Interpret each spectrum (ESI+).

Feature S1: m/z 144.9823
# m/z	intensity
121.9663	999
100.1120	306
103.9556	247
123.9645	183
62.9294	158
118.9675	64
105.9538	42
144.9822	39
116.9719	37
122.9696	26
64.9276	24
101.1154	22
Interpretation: Likely inorganic or metal-containing ion. RT 8.3 min.

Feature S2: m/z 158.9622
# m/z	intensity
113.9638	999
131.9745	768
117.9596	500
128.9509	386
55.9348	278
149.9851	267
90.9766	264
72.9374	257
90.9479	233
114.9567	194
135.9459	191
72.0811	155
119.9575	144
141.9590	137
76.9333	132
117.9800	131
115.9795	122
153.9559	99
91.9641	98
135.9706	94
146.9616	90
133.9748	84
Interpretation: Likely inorganic or metal-containing ion. RT 8.4 min.

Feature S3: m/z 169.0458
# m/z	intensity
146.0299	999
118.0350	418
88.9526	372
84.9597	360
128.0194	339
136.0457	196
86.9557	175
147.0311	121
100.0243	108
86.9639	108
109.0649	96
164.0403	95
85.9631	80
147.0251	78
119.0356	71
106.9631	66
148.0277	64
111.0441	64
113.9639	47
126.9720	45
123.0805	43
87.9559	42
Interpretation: No annotation. RT 8.4 min.

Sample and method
Instrument: Q Exactive
Run type: blank
Dataset: Schizophrenia and aging study
Keywords: Metabolomics, Stool, LC/MS
Accession: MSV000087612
